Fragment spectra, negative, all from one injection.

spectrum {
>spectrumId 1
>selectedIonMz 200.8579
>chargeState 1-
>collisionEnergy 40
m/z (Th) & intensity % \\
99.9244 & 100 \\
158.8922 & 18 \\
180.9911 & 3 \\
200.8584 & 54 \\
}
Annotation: Likely inorganic or metal-containing ion. Eluted at 7.2 min.

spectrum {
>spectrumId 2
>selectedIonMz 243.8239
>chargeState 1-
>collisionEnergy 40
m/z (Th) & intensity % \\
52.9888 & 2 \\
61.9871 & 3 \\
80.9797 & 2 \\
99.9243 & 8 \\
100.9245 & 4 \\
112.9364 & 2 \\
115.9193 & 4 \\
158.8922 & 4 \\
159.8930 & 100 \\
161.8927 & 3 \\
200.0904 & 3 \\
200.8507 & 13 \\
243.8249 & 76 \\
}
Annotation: Likely inorganic or metal-containing ion. Eluted at 7.3 min.

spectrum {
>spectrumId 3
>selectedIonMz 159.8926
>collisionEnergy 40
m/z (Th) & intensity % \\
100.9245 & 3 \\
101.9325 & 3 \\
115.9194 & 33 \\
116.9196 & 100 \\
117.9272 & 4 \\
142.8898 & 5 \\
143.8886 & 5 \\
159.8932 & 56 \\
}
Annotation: Likely inorganic or metal-containing ion. The spectrum may be mixed. Eluted at 7.2 min.

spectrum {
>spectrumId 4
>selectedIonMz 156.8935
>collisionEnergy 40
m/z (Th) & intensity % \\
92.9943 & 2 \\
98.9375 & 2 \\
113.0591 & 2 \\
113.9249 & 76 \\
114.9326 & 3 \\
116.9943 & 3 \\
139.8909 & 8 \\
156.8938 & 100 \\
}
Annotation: Likely inorganic or metal-containing ion. Eluted at 7.2 min.

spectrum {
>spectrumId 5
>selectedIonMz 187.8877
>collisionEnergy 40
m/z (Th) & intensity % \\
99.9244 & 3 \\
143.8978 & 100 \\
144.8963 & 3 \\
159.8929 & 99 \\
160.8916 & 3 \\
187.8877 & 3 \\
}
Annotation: Likely inorganic or metal-containing ion. Eluted at 7.5 min.

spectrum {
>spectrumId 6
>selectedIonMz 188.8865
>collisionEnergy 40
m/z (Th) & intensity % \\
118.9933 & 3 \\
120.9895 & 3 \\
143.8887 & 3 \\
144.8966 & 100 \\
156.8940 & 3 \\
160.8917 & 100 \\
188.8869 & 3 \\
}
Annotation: Likely inorganic or metal-containing ion. Eluted at 7.5 min.

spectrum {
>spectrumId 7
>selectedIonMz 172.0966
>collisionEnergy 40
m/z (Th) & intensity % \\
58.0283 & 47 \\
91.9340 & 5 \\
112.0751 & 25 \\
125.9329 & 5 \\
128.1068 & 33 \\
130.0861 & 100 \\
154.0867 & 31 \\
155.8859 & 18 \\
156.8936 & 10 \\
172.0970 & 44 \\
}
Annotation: Ion formula C8H14NO3-; adduct and structure open. Eluted at 7.2 min.

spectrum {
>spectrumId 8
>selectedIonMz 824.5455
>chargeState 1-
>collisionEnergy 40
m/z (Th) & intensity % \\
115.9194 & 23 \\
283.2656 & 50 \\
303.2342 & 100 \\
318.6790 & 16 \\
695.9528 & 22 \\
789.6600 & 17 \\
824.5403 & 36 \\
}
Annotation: Best ion formula, uncertain: C45H79NO10P-. Eluted at 7.5 min.

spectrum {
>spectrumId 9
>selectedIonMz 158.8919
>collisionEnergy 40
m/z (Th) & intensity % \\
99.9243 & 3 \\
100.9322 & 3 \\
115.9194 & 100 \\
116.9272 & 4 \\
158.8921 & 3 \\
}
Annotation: Likely inorganic or metal-containing ion. The spectrum may be mixed. Eluted at 7.3 min.

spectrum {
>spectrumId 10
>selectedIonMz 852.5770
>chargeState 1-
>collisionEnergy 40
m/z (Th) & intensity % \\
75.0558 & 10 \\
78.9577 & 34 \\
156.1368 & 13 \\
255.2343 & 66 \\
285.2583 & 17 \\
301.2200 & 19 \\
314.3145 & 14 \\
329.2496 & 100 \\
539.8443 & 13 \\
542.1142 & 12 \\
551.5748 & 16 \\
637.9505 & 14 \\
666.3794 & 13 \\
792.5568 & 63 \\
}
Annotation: Ion formula C47H83NO10P-; adduct and structure open. A better scan would help confirm this. Eluted at 7.3 min.

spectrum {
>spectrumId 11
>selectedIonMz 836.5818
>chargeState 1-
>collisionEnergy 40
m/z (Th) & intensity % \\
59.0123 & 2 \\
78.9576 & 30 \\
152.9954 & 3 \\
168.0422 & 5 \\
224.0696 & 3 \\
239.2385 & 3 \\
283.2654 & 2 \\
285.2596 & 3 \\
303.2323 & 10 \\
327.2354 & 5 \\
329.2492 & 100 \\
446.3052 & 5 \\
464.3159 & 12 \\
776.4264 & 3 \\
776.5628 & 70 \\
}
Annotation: C47H83NO9P-; most likely C46H82NO7P as [M+HCOO]-. No structure assigned. Eluted at 7.3 min.

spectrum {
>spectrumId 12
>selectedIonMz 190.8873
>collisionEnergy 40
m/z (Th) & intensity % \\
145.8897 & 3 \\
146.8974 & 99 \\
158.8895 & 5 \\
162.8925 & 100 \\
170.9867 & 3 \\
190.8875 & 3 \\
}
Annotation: Likely inorganic or metal-containing ion. Eluted at 7.4 min.

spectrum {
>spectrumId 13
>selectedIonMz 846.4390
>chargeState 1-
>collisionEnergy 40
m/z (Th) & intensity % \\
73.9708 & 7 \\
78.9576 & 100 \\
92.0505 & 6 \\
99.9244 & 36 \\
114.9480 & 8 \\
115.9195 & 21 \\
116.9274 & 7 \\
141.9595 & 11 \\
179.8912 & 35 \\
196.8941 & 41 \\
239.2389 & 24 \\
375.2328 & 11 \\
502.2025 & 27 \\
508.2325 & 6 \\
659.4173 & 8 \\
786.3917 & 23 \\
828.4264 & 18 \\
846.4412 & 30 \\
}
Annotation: Mass differences fit H2O to 828.4264. No confident formula. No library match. Eluted at 7.3 min.

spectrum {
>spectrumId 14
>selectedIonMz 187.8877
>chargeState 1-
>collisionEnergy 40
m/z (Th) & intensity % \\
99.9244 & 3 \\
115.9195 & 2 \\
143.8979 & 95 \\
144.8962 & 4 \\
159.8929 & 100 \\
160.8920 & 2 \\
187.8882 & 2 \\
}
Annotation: Likely inorganic or metal-containing ion. Eluted at 7.2 min.

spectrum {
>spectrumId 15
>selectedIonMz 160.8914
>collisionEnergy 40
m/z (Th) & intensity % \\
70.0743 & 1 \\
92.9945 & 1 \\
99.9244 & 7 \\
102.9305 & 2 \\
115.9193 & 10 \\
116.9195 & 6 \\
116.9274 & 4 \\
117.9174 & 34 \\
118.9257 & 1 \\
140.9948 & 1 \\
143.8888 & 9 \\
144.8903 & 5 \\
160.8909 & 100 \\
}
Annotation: Likely inorganic or metal-containing ion. Eluted at 7.4 min.

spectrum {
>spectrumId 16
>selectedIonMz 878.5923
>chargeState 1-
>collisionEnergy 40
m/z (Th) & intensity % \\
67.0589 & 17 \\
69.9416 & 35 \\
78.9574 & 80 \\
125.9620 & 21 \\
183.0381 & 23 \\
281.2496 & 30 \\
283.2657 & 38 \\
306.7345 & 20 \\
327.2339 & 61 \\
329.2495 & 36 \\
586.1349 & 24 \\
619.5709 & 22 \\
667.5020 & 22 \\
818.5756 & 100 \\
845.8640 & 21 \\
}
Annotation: Best ion formula, uncertain: C49H85NO10P-. Eluted at 7.3 min.

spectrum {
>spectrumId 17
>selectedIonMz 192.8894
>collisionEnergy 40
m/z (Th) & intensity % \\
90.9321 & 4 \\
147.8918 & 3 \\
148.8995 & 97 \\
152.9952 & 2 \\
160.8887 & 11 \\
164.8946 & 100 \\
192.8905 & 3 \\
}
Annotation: Likely inorganic or metal-containing ion. Eluted at 7.4 min.

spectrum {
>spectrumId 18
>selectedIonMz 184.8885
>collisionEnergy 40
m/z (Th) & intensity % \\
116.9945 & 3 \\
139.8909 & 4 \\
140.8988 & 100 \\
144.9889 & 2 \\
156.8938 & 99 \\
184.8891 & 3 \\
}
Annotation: Likely inorganic or metal-containing ion. Eluted at 7.2 min.

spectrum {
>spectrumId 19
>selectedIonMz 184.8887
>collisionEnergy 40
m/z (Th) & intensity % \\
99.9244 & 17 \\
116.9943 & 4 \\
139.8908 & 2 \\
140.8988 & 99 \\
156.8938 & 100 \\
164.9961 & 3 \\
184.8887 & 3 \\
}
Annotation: Likely inorganic or metal-containing ion. Eluted at 7.5 min.

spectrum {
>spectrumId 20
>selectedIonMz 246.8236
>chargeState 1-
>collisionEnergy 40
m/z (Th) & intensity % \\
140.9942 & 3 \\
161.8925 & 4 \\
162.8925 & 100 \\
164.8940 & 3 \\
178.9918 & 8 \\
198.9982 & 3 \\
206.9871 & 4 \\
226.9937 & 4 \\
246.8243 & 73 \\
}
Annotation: Likely inorganic or metal-containing ion. Eluted at 7.3 min.

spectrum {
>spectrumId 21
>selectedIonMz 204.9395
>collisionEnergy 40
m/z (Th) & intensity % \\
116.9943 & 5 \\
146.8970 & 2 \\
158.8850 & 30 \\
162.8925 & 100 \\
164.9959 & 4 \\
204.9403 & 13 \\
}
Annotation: Likely inorganic or metal-containing ion. Eluted at 7.3 min.

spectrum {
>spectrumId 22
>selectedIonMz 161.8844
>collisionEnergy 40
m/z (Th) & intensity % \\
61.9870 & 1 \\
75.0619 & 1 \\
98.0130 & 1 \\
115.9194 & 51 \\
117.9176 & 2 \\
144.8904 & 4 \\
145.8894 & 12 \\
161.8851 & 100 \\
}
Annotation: Likely inorganic or metal-containing ion. Eluted at 7.3 min.

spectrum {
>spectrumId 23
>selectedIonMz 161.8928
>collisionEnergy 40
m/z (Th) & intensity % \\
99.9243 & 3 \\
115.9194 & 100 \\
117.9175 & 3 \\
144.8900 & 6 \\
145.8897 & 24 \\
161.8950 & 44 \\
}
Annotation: Likely inorganic or metal-containing ion. The spectrum may be mixed. Eluted at 7.4 min.

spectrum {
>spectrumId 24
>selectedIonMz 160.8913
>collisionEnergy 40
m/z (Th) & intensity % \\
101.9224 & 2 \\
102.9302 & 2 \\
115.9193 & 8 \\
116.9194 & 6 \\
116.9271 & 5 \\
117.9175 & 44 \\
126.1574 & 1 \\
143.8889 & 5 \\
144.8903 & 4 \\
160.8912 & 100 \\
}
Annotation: Likely inorganic or metal-containing ion. Eluted at 7.2 min.

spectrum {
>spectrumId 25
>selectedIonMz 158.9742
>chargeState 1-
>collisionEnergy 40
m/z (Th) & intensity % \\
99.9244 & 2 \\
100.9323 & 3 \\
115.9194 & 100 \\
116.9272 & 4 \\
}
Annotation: Likely inorganic or metal-containing ion. Eluted at 7.3 min.

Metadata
Species: Mus musculus
Acquired on: Thermo Q Exactive Plus Orbitrap
Sample metadata: genotype: cardiomyocyte-specific Fgf21 knockout (aMHC-Cre); time: 8 weeks post-surgery; treatment: transverse aortic constriction; method: negative ion mode, reversed phase C18; material: heart
Study: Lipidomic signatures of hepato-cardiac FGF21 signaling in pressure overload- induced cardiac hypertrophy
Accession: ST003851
